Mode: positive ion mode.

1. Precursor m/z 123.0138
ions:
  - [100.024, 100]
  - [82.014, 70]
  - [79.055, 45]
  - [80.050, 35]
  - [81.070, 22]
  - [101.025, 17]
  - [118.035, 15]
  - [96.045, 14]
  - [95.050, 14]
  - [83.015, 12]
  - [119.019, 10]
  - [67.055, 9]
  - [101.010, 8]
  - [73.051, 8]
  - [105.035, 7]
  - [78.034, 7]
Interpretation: Low-mass fragments fit 78.034 C5H4N+. Formula: undetermined. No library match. The spectrum may be mixed. Elutes at 23 s. Collision energy 40.

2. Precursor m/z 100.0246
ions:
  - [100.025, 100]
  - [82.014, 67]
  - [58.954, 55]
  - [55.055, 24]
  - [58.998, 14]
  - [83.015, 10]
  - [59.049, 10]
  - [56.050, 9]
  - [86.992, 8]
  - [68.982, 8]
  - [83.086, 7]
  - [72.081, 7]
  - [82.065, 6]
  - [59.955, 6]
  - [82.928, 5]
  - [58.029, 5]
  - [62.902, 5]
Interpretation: Neutral losses: H2O to 82.014, CH5N to 68.982. Formula: undetermined. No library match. Elutes at 23 s. Collision energy 40.

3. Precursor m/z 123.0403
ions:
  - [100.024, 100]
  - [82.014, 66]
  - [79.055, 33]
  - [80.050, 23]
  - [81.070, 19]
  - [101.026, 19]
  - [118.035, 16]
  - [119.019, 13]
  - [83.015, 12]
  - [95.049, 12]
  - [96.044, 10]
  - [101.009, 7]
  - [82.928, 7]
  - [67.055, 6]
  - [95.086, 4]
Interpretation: Likely magnesium adduct ion: MgC4H7N2O+. Elutes at 24 s. Collision energy 40.

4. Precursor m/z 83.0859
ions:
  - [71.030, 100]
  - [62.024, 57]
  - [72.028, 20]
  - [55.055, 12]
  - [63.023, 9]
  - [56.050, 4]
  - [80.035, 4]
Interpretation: Low-mass fragments fit 55.055 C4H7+. Formula: undetermined. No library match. The spectrum may be mixed. Elutes at 24 s. Collision energy 40.

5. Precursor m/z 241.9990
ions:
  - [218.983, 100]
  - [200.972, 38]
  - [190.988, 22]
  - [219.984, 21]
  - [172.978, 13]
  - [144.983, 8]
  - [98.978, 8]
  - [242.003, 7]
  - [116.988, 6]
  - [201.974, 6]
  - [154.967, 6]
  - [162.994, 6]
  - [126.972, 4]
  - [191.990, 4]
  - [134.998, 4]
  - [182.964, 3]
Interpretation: Reads as inorganic or metal-containing ion. Elutes at 24 s. Collision energy 40.

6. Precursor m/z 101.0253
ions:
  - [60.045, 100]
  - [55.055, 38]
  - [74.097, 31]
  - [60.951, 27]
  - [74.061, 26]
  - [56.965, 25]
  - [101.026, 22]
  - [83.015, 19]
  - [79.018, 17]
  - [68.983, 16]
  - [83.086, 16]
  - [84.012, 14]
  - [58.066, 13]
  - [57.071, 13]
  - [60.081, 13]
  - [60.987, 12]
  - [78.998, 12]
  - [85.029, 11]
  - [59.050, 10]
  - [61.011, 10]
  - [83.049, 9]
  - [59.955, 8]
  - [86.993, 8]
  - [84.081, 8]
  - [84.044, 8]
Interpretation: Low-mass fragments fit 85.029 C4H5O2+. Formula: undetermined. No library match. The spectrum may be mixed. Elutes at 23 s. Collision energy 40.

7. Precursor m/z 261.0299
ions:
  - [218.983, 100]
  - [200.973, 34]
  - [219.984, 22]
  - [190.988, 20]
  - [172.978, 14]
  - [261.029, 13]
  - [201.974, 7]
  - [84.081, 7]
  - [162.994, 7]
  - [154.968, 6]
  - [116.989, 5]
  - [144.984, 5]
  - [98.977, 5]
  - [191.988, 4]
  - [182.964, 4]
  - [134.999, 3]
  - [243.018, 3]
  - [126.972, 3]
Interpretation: Reads as inorganic or metal-containing ion. Elutes at 24 s. Collision energy 40.

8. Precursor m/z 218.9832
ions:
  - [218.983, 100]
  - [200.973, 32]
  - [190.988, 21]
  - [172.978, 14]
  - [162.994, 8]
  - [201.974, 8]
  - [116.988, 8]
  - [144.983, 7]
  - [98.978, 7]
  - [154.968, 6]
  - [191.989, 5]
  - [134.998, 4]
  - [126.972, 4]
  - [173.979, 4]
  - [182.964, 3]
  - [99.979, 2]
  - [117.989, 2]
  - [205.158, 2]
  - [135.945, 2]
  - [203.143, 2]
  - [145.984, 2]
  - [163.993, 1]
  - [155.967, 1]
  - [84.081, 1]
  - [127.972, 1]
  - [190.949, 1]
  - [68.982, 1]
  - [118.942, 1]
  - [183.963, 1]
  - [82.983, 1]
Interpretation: Neutral losses: H2O to 200.973, CO to 190.988, CH2O2 to 172.978, C2H2O3 to 144.983. Formula: undetermined. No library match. Elutes at 24 s. Collision energy 40.

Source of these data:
Organism: Homo sapiens
MS platform: Thermo Q Exactive HF-X Orbitrap
Study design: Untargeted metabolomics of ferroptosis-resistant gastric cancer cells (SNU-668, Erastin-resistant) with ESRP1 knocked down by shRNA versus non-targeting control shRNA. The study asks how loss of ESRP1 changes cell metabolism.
Material: gastric cancer cells
Strain: SNU-668 Erastin-resistant
Method: positive ion mode
Genotype: ESRP1 knockdown (shRNA)
Sample metadata: treatment: Knockout
Title: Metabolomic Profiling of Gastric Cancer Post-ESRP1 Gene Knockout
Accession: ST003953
